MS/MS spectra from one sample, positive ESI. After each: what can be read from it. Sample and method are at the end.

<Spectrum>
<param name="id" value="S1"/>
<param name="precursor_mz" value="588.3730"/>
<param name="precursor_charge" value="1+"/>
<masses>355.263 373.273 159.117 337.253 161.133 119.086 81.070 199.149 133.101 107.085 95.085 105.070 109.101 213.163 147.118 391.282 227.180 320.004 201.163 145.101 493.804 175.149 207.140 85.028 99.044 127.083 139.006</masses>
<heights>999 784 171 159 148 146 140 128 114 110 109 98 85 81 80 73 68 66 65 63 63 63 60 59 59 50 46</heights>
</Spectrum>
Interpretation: C30H54NO10+; most likely C30H50O10 as [M+NH4]+. No structure assigned. Some main peaks are unassigned, so the spectrum may be mixed. RT = 317 s

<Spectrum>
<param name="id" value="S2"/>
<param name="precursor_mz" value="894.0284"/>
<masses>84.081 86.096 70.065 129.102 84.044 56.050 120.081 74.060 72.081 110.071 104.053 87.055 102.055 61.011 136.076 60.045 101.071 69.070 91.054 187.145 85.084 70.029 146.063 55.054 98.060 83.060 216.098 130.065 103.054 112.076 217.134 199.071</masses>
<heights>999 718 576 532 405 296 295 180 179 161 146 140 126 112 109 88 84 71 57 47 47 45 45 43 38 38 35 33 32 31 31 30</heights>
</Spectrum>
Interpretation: Low-mass fragments fit 136.076 C8H10NO+, 129.102 C6H13N2O+, 120.081 C8H10N+, 110.071 C5H8N3+, 102.055 C4H8NO2+, 101.071 C4H9N2O+, 91.054 C7H7+, 87.055 C3H7N2O+, 86.096 C5H12N+, 84.081 C5H10N+, 84.044 C4H6NO+, 74.060 C3H8NO+, 72.081 C4H10N+, 70.065 C4H8N+, 69.070 C5H9+, 60.045 C2H6NO+, 56.050 C3H6N+. Often a marker: 120.081 (phenylalanine immonium), 110.071 (histidine immonium), 86.096 (leucine or isoleucine immonium); isomers are possible. Formula: undetermined. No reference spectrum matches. RT = 315 s

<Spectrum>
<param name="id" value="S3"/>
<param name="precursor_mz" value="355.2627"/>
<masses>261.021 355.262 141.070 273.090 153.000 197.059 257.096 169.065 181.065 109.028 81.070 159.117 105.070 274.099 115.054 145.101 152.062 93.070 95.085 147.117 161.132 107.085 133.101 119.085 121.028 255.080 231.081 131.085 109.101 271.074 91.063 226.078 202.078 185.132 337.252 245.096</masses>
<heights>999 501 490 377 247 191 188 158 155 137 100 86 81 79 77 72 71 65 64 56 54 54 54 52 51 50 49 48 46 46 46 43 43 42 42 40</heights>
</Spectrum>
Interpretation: Ion formula C24H35O2+; adduct and structure open. This scan alone may not settle the call. RT = 317 s

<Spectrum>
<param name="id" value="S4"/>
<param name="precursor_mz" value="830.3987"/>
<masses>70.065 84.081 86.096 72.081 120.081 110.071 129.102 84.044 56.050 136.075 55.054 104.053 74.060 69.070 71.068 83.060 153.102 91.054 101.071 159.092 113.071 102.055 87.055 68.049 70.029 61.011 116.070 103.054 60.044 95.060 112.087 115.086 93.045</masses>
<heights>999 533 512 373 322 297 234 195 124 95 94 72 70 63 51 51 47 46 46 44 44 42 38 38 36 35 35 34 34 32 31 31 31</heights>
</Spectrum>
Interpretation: Low-mass fragments fit 136.075 C8H10NO+, 129.102 C6H13N2O+, 120.081 C8H10N+, 110.071 C5H8N3+, 86.096 C5H12N+, 84.081 C5H10N+, 84.044 C4H6NO+, 83.060 C4H7N2+, 74.060 C3H8NO+, 72.081 C4H10N+, 70.065 C4H8N+, 69.070 C5H9+, 56.050 C3H6N+, 55.054 C4H7+. Often a marker: 120.081 (phenylalanine immonium), 110.071 (histidine immonium), 86.096 (leucine or isoleucine immonium); isomers are possible. Formula: undetermined. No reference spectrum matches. RT = 315 s

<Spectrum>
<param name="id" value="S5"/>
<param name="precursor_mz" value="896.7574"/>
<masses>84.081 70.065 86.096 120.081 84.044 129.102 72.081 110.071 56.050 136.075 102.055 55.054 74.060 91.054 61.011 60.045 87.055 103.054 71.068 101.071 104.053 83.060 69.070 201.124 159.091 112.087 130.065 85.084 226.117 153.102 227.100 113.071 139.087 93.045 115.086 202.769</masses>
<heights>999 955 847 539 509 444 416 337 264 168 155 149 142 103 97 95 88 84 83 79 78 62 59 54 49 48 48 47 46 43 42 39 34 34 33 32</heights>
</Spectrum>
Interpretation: Low-mass fragments fit 136.075 C8H10NO+, 129.102 C6H13N2O+, 120.081 C8H10N+, 110.071 C5H8N3+, 103.054 C8H7+, 102.055 C4H8NO2+, 101.071 C4H9N2O+, 91.054 C7H7+, 87.055 C3H7N2O+, 86.096 C5H12N+, 84.081 C5H10N+, 84.044 C4H6NO+, 83.060 C4H7N2+, 74.060 C3H8NO+, 72.081 C4H10N+, 70.065 C4H8N+, 69.070 C5H9+, 60.045 C2H6NO+, 56.050 C3H6N+, 55.054 C4H7+. Often a marker: 136.075 (tyrosine immonium), 120.081 (phenylalanine immonium), 110.071 (histidine immonium); isomers are possible. Formula: undetermined. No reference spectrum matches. RT = 317 s

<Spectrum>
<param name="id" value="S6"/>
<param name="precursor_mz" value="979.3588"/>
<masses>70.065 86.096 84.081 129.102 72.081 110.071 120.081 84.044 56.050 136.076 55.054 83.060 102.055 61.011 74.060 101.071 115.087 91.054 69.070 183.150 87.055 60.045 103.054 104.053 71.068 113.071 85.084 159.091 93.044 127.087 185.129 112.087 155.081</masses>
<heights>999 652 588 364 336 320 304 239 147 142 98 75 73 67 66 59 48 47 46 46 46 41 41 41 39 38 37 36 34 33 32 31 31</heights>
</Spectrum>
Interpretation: Low-mass fragments fit 136.076 C8H10NO+, 129.102 C6H13N2O+, 120.081 C8H10N+, 110.071 C5H8N3+, 102.055 C4H8NO2+, 101.071 C4H9N2O+, 86.096 C5H12N+, 84.081 C5H10N+, 84.044 C4H6NO+, 83.060 C4H7N2+, 74.060 C3H8NO+, 72.081 C4H10N+, 70.065 C4H8N+, 56.050 C3H6N+, 55.054 C4H7+. Often a marker: 120.081 (phenylalanine immonium), 110.071 (histidine immonium), 86.096 (leucine or isoleucine immonium); isomers are possible. Formula: undetermined. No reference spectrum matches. RT = 317 s

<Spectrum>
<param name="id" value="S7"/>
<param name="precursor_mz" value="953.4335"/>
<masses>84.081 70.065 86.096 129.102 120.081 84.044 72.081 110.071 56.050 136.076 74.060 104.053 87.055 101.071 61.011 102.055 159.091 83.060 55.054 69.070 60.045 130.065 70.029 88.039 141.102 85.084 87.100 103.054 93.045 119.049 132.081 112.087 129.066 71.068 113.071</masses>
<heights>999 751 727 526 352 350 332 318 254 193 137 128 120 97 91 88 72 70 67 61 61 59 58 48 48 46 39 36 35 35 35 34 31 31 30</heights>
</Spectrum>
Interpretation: Tentative composition C47H62N8NaO12+. This ion alone may not settle the call. RT = 315 s.
Assigned peaks: 55.054 C4H7+ | 56.050 C3H6N+ | 60.045 C2H6NO+ | 69.070 C5H9+ | 70.029 C3H4NO+ | 70.065 C4H8N+ | 72.081 C4H10N+ | 74.060 C3H8NO+ | 83.060 C4H7N2+ | 84.044 C4H6NO+ | 84.081 C5H10N+ | 86.096 C5H12N+ | 87.055 C3H7N2O+ | 88.039 C3H6NO2+ | 101.071 C4H9N2O+ | 102.055 C4H8NO2+ | 110.071 C5H8N3+ | 120.081 C8H10N+ | 129.102 C6H13N2O+ | 130.065 C9H8N+ | 136.076 C8H10NO+ | 141.102 C7H13N2O+ | 159.091 C10H11N2+

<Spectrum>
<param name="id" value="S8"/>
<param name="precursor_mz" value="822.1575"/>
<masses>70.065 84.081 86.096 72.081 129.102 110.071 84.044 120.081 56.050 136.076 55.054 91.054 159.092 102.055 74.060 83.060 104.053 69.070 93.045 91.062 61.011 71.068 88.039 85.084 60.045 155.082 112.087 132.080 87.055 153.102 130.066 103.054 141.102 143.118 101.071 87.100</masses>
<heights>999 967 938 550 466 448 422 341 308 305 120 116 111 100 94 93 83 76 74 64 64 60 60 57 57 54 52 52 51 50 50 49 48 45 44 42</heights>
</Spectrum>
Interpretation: Low-mass fragments fit 159.092 C10H11N2+, 155.082 C7H11N2O2+, 153.102 C8H13N2O+, 136.076 C8H10NO+, 132.080 C9H10N+, 129.102 C6H13N2O+, 120.081 C8H10N+, 112.087 C5H10N3+, 110.071 C5H8N3+, 102.055 C4H8NO2+, 93.045 C5H5N2+, 91.054 C7H7+, 88.039 C3H6NO2+, 87.055 C3H7N2O+, 86.096 C5H12N+, 84.081 C5H10N+, 84.044 C4H6NO+, 83.060 C4H7N2+, 74.060 C3H8NO+, 72.081 C4H10N+, 70.065 C4H8N+, 69.070 C5H9+, 60.045 C2H6NO+, 56.050 C3H6N+, 55.054 C4H7+. Often a marker: 136.076 (tyrosine immonium), 120.081 (phenylalanine immonium), 110.071 (histidine immonium); isomers are possible. Formula: undetermined. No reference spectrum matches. RT = 316 s

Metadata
Sample origin: Mus musculus
Acquired on: Q Exactive
Preparation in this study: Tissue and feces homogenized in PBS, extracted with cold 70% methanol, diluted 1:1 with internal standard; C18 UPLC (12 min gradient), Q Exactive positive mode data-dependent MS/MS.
Extract: 70% methanol
Material: ileum
Title: BAAT knockout mouse metabolome
Repository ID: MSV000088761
